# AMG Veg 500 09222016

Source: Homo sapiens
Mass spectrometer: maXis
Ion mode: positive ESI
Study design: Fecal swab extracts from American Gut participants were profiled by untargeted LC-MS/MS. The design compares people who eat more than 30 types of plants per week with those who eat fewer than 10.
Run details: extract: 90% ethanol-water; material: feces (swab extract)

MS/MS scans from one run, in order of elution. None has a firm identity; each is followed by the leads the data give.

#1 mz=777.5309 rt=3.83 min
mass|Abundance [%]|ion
145.1017|8|C11H13+
147.1176|18|C11H15+
159.1168|6|
185.1333|6|C14H17+
199.1482|6|
213.1642|7|C16H21+
243.1397|5|C16H19O2+
307.2422|8|
325.2532|55|C23H33O+
326.2572|13|
335.2402|7|C24H31O+
353.2491|19|C24H33O2+
354.2523|7|
355.2600|6|
371.2584|100|
372.2637|23|
389.2698|67|C24H37O4+
390.2720|17|
Composition C48H73O8+; not identified further. Likely class: Steroids and steroid derivatives.

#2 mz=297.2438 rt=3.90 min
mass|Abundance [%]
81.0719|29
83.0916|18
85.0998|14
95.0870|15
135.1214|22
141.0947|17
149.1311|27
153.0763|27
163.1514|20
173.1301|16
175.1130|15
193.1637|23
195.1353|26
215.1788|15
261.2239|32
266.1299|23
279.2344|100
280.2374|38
Composition C18H33O3+; not identified further.

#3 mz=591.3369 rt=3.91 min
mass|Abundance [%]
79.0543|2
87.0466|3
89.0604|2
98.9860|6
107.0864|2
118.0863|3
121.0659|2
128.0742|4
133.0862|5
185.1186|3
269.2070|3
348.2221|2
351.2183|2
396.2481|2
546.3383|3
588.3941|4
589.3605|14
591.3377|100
Low-mass fragments fit 121.0659 C8H9O+, 118.0863 C5H12NO2+, 107.0864 C8H11+, 89.0604 C4H9O2+, 79.0543 C6H7+. Often a marker: 89.0604 (polyethylene glycol unit); isomers are possible. No confident formula. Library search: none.

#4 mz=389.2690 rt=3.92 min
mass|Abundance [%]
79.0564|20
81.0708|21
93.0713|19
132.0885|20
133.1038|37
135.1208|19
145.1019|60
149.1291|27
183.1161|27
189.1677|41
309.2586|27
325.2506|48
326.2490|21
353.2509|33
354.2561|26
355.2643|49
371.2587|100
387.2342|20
Composition C24H37O4+; not identified further.

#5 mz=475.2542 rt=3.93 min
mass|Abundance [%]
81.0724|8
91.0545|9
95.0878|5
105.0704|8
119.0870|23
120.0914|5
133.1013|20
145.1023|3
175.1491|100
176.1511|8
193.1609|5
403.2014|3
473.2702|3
Low-mass fragments fit 133.1013 C10H13+, 119.0870 C9H11+, 105.0704 C8H9+, 91.0545 C7H7+. No confident formula. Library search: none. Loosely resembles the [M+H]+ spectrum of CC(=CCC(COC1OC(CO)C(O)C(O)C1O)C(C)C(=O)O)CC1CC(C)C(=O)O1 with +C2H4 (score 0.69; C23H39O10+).

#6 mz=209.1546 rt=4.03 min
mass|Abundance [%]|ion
79.0570|16|
99.9115|21|
108.0736|15|
109.1029|25|C8H13+ (loss of C5H8O2)
124.0882|18|
135.1169|9|C10H15+ (loss of C3H6O2)
149.1300|5|
152.0195|8|
179.1082|29|C11H15O2+ (loss of C2H6)
194.1259|8|
209.1547|100|precursor
Tentative composition C13H21O2+. A better scan would help confirm this.

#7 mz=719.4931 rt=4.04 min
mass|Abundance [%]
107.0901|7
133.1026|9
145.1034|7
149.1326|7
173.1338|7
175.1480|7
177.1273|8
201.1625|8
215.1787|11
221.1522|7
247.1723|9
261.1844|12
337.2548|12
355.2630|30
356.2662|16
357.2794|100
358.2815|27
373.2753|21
Low-mass fragments fit 173.1338 C13H17+, 149.1326 C11H17+, 133.1026 C10H13+. No confident formula. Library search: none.

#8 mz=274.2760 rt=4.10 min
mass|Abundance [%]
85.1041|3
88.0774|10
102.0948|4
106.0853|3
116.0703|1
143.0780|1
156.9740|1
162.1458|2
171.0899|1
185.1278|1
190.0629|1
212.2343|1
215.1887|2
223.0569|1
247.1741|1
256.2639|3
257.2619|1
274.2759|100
Composition C16H36NO2+; not identified further.
